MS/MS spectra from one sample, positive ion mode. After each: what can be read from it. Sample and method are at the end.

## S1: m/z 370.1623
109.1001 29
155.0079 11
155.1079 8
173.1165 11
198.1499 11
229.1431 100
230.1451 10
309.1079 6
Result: Tentatively the lipid LPE 9:1;O (C14H28NO8P, [M+H]+). RT = 180 s.
Peaks: 173.1165: C9H17O3+; 198.1499: C11H20NO2+; 229.1431: C12H21O4+; 309.1079: C12H22O7P+ loss of C2H7NO

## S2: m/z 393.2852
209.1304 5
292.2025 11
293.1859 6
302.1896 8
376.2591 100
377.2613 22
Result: Tentatively CC(C)(C)C(=O)Nc1cc(NC(=O)C(C)(C)C)cc(NC(=O)C(C)(C)C)c1 (C21H33N3O3, [M+NH4]+). Class: Benzene and substituted derivatives. RT = 336 s.
Structure candidates for C21H33N3O3 [M+NH4]+, most likely first: CC(C)(C)C(=O)Nc1cc(NC(=O)C(C)(C)C)cc(NC(=O)C(C)(C)C)c1 0.67; N-[3,5-bis(2-methylbutanoylamino)phenyl]-2-methylbutanamide, CCC(C)C(=O)Nc1cc(NC(=O)C(C)CC)cc(NC(=O)C(C)CC)c1 0.05; none of these 0.28
Peaks: 292.2025: C16H26N3O2+; 293.1859: C16H25N2O3+; 376.2591: C21H34N3O3+ loss of NH3

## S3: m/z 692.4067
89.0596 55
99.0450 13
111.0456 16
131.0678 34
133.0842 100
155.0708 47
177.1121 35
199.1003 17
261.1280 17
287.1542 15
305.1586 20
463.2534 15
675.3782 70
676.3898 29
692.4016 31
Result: Likely formula C30H58O16 ([M+NH4]+, ion C30H62NO16+). RT = 206 s.
Structure candidates for C30H58O16 [M+NH4]+, most likely first: O=C(O)CCCCC(=O)OCCOCCOCCOCCOCCOCCOCCOCCOCCOCCOCCOCCO 0.16; O=C(CCCCC(=O)OCCOCCOCCOCCOCCOCCO)OCCOCCOCCOCCOCCOCCO (in silico) 0.07; O=C(CCCCC(=O)OCCOCCOCCOCCOCCOCCOCCO)OCCOCCOCCOCCOCCO (in silico) 0.03; none of these 0.74
Peaks: 89.0596: C4H9O2+; 99.0450: C5H7O2+; 155.0708: C8H11O3+; 261.1280: C19H17O+; 305.1586: C14H25O7+; 675.3782: C30H59O16+ loss of NH3; 692.4016: C30H62NO16+ precursor

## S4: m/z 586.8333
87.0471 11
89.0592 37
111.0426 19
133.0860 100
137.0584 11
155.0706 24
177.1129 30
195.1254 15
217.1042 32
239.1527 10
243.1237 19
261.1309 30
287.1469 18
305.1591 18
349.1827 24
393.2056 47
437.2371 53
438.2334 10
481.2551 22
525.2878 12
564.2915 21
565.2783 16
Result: Fragments with one fitting formula: 155.0706 C8H11O3+, 89.0592 C4H9O2+. No formula scored well. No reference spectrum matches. RT = 226 s

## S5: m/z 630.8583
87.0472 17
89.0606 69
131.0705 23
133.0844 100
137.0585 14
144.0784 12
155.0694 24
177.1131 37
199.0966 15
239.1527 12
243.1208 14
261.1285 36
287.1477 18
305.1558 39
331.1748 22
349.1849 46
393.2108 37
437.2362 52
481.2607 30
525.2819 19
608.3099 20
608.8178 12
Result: Fragments with one fitting formula: 131.0705 C6H11O3+, 89.0606 C4H9O2+. No formula scored well. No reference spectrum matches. RT = 231 s

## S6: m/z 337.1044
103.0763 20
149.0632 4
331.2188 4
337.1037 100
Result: Likely Diethylene glycol dibenzoate, O=C(OCCOCCOC(=O)c1ccccc1)c1ccccc1 (C18H18O5, [M+Na]+). A better scan would help confirm this. RT = 361 s.
Structure candidates for C18H18O5 [M+Na]+, most likely first: Diethylene glycol dibenzoate, O=C(OCCOCCOC(=O)c1ccccc1)c1ccccc1 0.72; none of these 0.28
Peaks: 103.0763: C5H11O2+; 337.1037: C18H18NaO5+ precursor

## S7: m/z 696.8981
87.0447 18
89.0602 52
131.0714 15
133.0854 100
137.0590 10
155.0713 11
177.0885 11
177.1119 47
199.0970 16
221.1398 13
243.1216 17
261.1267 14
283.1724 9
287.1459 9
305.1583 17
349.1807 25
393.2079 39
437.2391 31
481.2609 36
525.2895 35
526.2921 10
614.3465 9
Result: Fragments with one fitting formula: 89.0602 C4H9O2+, 87.0447 C4H7O2+. No formula scored well. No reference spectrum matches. RT = 237 s

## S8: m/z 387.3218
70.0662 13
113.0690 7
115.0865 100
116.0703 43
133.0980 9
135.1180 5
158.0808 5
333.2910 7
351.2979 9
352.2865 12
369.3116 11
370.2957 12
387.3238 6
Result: [M+H]+ of C21H42N2O4; a weak lead is 3-hydroxyhexadecanoyl ornithine, CCCCCCCCCCCCCC(O)CC(=O)NC(CCCN)C(=O)O or something close to it. Class: Carboxylic acids and derivatives. RT = 347 s.
Structure candidates for C21H42N2O4 [M+H]+, most likely first: 3-hydroxyhexadecanoyl ornithine, CCCCCCCCCCCCCC(O)CC(=O)NC(CCCN)C(=O)O 0.55; none of these 0.45
Peaks: 115.0865: C5H11N2O+; 116.0703: C5H10NO2+; 133.0980: C5H13N2O2+; 158.0808: C7H12NO3+; 333.2910: C21H37N2O+ loss of 3 H2O; 352.2865: C21H38NO3+ loss of H2O + NH3; 369.3116: C21H41N2O3+ loss of H2O; 370.2957: C21H40NO4+ loss of NH3; 387.3238: C21H43N2O4+ precursor

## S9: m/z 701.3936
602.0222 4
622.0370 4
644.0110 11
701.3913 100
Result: Composition C30H62NaO16+; not identified further. Another ion of the same compound would help confirm this. RT = 213 s

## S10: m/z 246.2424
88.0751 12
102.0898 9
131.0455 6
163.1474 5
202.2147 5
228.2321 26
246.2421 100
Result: Composition C14H32NO2+; not identified further. A better scan would help confirm this. RT = 275 s.
Peaks: 228.2321: C14H30NO+ loss of H2O; 246.2421: C14H32NO2+ precursor

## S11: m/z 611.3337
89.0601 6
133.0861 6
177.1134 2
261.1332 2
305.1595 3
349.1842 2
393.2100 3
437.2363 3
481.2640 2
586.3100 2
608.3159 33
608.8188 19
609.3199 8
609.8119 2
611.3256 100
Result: Fragments with one fitting formula: 133.0861 C6H13O3+, 89.0601 C4H9O2+. No formula scored well. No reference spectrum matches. RT = 228 s

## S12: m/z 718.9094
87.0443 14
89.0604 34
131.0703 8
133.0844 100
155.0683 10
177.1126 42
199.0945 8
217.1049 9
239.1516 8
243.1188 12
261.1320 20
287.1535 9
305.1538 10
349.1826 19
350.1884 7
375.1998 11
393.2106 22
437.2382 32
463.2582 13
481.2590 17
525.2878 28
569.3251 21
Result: Fragments with one fitting formula: 89.0604 C4H9O2+, 87.0443 C4H7O2+. No formula scored well. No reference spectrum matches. RT = 239 s

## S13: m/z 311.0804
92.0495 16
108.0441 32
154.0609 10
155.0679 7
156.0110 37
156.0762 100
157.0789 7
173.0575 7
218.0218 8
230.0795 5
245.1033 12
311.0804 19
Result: Likely Sulfadimethoxine, COc1cc(NS(=O)(=O)c2ccc(N)cc2)nc(OC)n1 (C12H14N4O4S, [M+H]+). Class: Benzene and substituted derivatives. RT = 232 s.
Structure candidates for C12H14N4O4S [M+H]+, most likely first: Sulfadimethoxine, COc1cc(NS(=O)(=O)c2ccc(N)cc2)nc(OC)n1 0.79; sulphamoprine, COc1cc(OC)nc(NS(=O)(=O)c2ccc(N)cc2)n1 0.09; Sulfadoxine, COc1ncnc(NS(=O)(=O)c2ccc(N)cc2)c1OC 0.05; none of these 0.07
Peaks: 92.0495: C6H6N+; 108.0441: C6H6NO+; 154.0609: C6H8N3O2+; 156.0110: C6H6NO2S+; 156.0762: C6H10N3O2+; 218.0218: C6H8N3O4S+ loss of C6H7N; 245.1033: C12H13N4O2+ loss of H2O2S; 311.0804: C12H15N4O4S+ precursor

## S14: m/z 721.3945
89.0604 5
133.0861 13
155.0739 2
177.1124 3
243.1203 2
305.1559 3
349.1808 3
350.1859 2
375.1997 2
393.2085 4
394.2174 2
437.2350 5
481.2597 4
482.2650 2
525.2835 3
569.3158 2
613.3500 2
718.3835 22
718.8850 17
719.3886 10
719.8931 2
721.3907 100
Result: Fragments with one fitting formula: 133.0861 C6H13O3+, 89.0604 C4H9O2+. No formula scored well. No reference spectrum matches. RT = 238 s

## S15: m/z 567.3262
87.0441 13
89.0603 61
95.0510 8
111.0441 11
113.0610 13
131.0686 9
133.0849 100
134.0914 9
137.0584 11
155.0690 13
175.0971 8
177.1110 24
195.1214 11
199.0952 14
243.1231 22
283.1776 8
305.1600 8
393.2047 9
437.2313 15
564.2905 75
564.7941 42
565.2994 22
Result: Fragments with one fitting formula: 89.0603 C4H9O2+, 87.0441 C4H7O2+. No formula scored well. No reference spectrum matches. RT = 226 s

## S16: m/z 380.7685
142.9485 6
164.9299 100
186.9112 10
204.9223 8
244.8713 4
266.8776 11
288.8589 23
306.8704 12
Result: Reads as inorganic or metal-containing ion. RT = 16 s

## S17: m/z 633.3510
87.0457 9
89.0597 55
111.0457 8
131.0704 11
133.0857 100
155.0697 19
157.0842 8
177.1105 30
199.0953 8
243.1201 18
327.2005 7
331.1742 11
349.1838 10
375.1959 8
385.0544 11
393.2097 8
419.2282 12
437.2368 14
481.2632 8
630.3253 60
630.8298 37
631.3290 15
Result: Fragments with one fitting formula: 131.0704 C6H11O3+, 89.0597 C4H9O2+. No formula scored well. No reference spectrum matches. RT = 233 s

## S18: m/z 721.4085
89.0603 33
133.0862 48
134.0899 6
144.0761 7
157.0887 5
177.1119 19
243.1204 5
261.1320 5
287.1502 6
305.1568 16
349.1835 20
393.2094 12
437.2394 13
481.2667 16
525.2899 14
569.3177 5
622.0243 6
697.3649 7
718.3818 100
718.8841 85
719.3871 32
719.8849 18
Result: Fragments with one fitting formula: 144.0761 C5H10N3O2+, 133.0862 C6H13O3+, 89.0603 C4H9O2+. No formula scored well. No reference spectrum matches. RT = 238 s

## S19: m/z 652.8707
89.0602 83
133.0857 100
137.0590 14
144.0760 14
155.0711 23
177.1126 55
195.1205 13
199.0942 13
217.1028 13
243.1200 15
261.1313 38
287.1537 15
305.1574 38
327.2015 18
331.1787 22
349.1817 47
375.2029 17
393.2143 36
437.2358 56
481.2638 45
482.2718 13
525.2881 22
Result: Fragments with one fitting formula: 155.0711 C8H11O3+, 144.0760 C5H10N3O2+, 89.0602 C4H9O2+. No formula scored well. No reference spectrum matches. RT = 233 s

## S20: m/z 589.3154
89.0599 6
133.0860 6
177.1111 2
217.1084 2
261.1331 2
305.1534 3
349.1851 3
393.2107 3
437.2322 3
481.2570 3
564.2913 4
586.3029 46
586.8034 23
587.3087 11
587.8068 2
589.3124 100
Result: Fragments with one fitting formula: 133.0860 C6H13O3+, 89.0599 C4H9O2+. No formula scored well. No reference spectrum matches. RT = 225 s

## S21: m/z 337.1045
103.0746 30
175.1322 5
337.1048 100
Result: Likely Diethylene glycol dibenzoate, O=C(OCCOCCOC(=O)c1ccccc1)c1ccccc1 (C18H18O5, [M+Na]+). A better scan would help confirm this. RT = 359 s.
Structure candidates for C18H18O5 [M+Na]+, most likely first: Diethylene glycol dibenzoate, O=C(OCCOCCOC(=O)c1ccccc1)c1ccccc1 0.72; none of these 0.28
Peaks: 103.0746: C5H11O2+; 337.1048: C18H18NaO5+ precursor

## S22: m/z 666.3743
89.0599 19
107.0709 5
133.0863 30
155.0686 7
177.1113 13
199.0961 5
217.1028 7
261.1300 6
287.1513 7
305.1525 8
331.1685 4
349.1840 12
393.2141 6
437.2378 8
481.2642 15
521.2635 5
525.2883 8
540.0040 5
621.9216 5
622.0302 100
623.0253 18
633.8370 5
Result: Fragments with one fitting formula: 133.0863 C6H13O3+, 107.0709 C4H11O3+, 89.0599 C4H9O2+. No formula scored well. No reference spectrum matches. RT = 236 s

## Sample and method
Species: Leptospira
Instrument: maXis
Run details: medium: minimal medium; strain: Manilae; method: C18 LC-MS/MS positive mode, maXis
Title: Leptospira-media-test
